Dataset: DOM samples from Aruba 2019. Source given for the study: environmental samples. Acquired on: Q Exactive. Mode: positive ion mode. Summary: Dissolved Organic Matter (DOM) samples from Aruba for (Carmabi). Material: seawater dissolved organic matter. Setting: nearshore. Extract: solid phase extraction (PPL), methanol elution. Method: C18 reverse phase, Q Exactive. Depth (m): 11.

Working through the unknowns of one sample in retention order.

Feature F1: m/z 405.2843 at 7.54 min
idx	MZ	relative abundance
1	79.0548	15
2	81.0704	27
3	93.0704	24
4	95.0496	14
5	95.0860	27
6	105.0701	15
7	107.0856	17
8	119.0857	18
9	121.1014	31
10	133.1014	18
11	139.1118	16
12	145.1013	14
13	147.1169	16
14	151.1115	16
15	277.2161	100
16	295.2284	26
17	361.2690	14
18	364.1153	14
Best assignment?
A weak lead: MG 18:1;O3, C21H40O7, [M+H]+. Estimated probability 0.51.

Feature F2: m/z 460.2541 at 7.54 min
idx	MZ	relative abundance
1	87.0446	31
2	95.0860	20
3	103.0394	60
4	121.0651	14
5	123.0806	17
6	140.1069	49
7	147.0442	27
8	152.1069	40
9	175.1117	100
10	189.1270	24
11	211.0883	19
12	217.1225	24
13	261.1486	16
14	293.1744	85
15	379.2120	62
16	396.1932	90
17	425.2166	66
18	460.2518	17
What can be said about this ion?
By mass alone: 152.1069 C9H14NO+, 140.1069 C8H14NO+, 103.0394 C4H7O3+.

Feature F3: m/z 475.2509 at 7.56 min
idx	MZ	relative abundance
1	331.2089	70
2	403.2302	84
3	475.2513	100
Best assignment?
Fragments: 403.2302 C18H36NaO8+, 331.2089 C15H32NaO6+. Likely formula C21H40O10 ([M+Na]+, ion C21H40NaO10+). Class: Carboxylic acids and derivatives. Estimated probability 0.84.

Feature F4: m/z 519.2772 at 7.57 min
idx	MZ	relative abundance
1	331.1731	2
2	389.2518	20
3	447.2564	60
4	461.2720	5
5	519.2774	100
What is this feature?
Fragments: 461.2720 C21H42NaO9+, 447.2564 C20H40NaO9+, 389.2518 C18H38NaO7+. Best ion formula, uncertain: C23H44NaO11+. Estimated probability 0.79.

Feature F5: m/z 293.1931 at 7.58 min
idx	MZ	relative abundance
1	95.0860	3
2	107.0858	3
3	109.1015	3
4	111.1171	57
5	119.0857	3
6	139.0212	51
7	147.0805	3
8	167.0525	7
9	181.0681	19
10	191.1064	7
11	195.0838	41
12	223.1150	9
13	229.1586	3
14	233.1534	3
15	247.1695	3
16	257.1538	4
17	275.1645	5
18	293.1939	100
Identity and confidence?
The ion is C18H29OS+. This scan alone may not settle the call. Estimated probability 0.96.

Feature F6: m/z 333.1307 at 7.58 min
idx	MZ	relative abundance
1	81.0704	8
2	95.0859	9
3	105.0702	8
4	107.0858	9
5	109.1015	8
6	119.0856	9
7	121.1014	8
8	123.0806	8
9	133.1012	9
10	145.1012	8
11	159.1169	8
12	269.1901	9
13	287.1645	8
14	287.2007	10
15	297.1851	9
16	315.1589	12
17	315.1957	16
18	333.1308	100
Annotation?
Best ion formula, uncertain: C16H22NaO6+. This ion alone may not settle the call. Estimated probability 0.72.

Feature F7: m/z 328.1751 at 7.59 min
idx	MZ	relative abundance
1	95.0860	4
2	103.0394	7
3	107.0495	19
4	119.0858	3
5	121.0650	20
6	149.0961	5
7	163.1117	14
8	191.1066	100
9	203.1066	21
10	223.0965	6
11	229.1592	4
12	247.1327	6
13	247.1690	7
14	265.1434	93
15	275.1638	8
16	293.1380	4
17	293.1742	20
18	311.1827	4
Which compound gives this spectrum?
Assigned ions: 265.1434 C15H21O4+, 191.1066 C12H15O2+. Likely formula C16H22O6 ([M+NH4]+, ion C16H26NO6+). Estimated probability 0.74.

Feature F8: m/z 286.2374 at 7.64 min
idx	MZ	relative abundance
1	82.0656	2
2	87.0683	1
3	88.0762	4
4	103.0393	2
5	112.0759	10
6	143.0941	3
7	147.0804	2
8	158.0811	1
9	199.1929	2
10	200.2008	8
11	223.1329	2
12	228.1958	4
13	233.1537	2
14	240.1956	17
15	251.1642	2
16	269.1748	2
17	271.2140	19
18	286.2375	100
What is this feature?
Peaks explained: 240.1956 C14H26NO2+, 200.2008 C12H26NO+, 112.0759 C6H10NO+. Best ion formula, uncertain: C16H32NO3+. Estimated probability 0.75.

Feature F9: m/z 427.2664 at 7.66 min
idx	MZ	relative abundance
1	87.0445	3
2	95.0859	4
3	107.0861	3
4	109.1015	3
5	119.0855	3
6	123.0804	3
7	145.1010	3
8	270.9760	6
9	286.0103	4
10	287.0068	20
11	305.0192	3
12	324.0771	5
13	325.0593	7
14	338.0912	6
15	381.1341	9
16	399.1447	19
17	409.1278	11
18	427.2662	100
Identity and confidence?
The ion is C21H40NaO7+. This ion alone may not settle the call.

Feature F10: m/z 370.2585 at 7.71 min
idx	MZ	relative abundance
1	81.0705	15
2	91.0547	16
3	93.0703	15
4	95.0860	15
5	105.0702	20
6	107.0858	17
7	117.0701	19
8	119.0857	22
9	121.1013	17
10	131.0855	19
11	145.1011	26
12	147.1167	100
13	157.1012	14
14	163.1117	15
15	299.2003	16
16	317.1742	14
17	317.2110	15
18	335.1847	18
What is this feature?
Assigned ions: 147.1167 C11H15+, 145.1011 C11H13+, 131.0855 C10H11+, 119.0857 C9H11+, 117.0701 C9H9+, 105.0702 C8H9+. Likely formula C20H32O5 ([M+NH4]+, ion C20H36NO5+). Estimated probability 0.89.
Chance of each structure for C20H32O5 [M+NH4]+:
  PGF3alpha (LMFA03010138), CCC=CCC(O)C=CC1C(O)CC(O)C1CC=CCCCC(=O)O (11%)
  none of these (89%)

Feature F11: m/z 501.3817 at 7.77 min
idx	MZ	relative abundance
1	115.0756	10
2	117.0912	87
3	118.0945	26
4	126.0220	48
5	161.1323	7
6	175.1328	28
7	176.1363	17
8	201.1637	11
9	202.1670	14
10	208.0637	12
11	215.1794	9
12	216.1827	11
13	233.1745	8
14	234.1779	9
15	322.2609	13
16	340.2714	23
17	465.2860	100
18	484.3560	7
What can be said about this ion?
The ion is C24H54NO9+. What was isolated is the M+1 isotope of that ion.

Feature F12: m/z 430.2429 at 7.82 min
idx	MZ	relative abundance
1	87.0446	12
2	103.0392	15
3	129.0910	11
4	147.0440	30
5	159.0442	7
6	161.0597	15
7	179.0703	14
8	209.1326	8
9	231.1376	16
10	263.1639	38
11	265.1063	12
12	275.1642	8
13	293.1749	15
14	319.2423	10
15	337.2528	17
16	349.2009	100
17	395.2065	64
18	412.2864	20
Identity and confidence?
Main product ions: 395.2065 C21H31O7+, 349.2009 C20H29O5+, 263.1639 C16H23O3+, 231.1376 C15H19O2+, 147.0440 C9H7O2+, 103.0392 C4H7O3+. Likely formula C21H32O8 ([M+NH4]+, ion C21H36NO8+). Estimated probability 0.77.

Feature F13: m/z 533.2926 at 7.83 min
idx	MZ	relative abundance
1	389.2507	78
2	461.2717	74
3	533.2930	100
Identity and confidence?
Likely formula C24H46O11 ([M+Na]+, ion C24H46NaO11+). Estimated probability 0.75.

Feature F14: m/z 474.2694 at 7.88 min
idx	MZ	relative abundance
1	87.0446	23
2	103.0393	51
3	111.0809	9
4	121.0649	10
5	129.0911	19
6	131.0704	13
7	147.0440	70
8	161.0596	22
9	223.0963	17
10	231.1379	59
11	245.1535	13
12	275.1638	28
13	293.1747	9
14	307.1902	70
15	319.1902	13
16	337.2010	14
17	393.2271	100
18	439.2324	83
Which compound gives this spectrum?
Assigned ions: 439.2324 C23H35O8+, 393.2271 C22H33O6+, 307.1902 C18H27O4+, 147.0440 C9H7O2+. Likely formula C23H36O9 ([M+NH4]+, ion C23H40NO9+). Estimated probability 0.89.

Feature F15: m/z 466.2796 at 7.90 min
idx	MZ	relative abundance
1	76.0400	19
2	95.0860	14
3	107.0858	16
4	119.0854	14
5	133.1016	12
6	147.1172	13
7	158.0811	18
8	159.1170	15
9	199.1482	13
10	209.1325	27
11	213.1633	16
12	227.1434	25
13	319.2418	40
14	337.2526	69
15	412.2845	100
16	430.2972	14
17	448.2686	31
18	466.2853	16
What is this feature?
By mass alone: 159.1170 C12H15+, 158.0811 C7H12NO3+, 107.0858 C8H11+.

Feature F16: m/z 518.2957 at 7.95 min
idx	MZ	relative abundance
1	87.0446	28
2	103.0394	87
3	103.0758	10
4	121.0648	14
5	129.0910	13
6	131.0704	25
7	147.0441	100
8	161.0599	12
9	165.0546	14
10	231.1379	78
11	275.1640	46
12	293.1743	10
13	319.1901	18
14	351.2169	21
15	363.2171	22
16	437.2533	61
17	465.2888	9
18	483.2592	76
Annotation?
Fragments: 231.1379 C15H19O2+, 147.0441 C9H7O2+, 103.0394 C4H7O3+. Likely formula C25H40O10 ([M+NH4]+, ion C25H44NO10+). Estimated probability 0.89.

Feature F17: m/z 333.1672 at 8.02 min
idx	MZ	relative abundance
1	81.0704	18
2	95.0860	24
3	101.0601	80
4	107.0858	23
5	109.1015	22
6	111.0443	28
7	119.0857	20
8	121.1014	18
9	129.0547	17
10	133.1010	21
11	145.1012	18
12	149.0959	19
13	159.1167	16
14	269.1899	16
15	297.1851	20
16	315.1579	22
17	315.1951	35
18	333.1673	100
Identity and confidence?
Assigned ions: 111.0443 C6H7O2+, 101.0601 C5H9O2+. Best ion formula, uncertain: C17H26NaO5+. Estimated probability 0.54.

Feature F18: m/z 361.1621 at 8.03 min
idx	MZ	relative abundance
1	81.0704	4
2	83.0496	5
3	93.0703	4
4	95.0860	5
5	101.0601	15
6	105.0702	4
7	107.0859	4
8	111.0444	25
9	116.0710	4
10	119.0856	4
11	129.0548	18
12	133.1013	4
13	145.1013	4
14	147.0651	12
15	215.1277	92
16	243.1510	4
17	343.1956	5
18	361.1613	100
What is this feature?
Main product ions: 215.1277 C11H19O4+, 129.0548 C6H9O3+, 111.0444 C6H7O2+. Likely formula C18H26O6 ([M+Na]+, ion C18H26NaO6+). Estimated probability 0.76.

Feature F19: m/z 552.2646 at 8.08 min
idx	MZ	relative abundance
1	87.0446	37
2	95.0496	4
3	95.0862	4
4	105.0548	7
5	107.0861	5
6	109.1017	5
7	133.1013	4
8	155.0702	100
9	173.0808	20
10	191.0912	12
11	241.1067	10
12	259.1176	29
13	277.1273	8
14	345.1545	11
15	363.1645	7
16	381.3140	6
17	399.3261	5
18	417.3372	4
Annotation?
Main product ions: 155.0702 C8H11O3+, 87.0446 C4H7O2+. [M+NH4]+ of C24H38O13, probably CC(O)CC(=O)OC(C)CC(=O)OC(C)CC(=O)OC(C)CC(=O)OC(C)CC(=O)OC(C)CC(=O)O. Class: Carboxylic acids and derivatives. Estimated probability 0.74.
Chance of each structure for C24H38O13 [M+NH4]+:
  CC(O)CC(=O)OC(C)CC(=O)OC(C)CC(=O)OC(C)CC(=O)OC(C)CC(=O)OC(C)CC(=O)O (74%)
  none of these (26%)

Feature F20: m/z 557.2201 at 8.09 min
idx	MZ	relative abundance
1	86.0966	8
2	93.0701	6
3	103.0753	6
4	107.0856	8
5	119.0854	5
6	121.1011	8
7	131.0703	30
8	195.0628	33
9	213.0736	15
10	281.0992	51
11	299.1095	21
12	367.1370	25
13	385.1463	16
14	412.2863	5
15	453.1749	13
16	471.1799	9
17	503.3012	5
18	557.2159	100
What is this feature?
By mass alone: 131.0703 C6H11O3+, 107.0856 C8H11+, 86.0966 C5H12N+.

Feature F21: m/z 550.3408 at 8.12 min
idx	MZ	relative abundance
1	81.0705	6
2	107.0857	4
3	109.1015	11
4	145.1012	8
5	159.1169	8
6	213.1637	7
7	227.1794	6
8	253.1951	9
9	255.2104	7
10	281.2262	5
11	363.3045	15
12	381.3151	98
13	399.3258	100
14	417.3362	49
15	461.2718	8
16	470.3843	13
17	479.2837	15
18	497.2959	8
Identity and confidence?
Peaks explained: 479.2837 C27H43O5S+, 470.3843 C27H52NO5+, 109.1015 C8H13+. Likely formula C27H48O8S ([M+NH4]+, ion C27H52NO8S+).

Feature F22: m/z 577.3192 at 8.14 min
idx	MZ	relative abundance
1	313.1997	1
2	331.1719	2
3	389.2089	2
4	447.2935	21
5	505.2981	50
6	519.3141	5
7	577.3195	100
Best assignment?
Peaks explained: 519.3141 C24H48NaO10+, 505.2981 C23H46NaO10+, 447.2935 C21H44NaO8+. Likely formula C26H50O12 ([M+Na]+, ion C26H50NaO12+). Estimated probability 0.76.
Chance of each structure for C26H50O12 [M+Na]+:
  CCCCCCC(=O)OCCOCCOCCOCCOCCOCCOCCOCCOCCC(=O)O (10%)
  CCCCCCCC(=O)OCCOCCOCCOCCOCCOCCOCCOCCOCC(=O)O (3%)
  none of these (87%)

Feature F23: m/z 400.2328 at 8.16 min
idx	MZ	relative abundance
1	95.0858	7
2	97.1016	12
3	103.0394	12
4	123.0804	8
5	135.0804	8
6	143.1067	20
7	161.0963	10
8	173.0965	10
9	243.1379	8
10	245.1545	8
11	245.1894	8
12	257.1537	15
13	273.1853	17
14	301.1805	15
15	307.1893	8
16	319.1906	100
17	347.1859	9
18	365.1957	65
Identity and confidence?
Peaks explained: 365.1957 C20H29O6+, 319.1906 C19H27O4+. Likely formula C20H30O7 ([M+NH4]+, ion C20H34NO7+). Estimated probability 0.84.

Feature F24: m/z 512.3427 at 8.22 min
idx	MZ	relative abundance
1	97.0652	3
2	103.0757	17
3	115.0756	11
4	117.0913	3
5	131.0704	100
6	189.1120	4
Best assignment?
Fragments: 131.0704 C6H11O3+, 115.0756 C6H11O2+, 103.0757 C5H11O2+. Best ion formula, uncertain: C24H50NO10+. Estimated probability 0.59.

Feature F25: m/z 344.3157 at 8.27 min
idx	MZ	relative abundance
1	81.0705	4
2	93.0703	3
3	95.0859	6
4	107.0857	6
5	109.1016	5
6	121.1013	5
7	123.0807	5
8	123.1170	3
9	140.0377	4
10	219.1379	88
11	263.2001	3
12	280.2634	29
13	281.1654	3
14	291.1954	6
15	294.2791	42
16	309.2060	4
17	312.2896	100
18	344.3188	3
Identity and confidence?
Assigned ions: 312.2896 C19H38NO2+, 294.2791 C19H36NO+, 280.2634 C18H34NO+, 121.1013 C9H13+, 107.0857 C8H11+, 95.0859 C7H11+. Likely formula C20H41NO3 ([M+H]+, ion C20H42NO3+). Estimated probability 0.75.
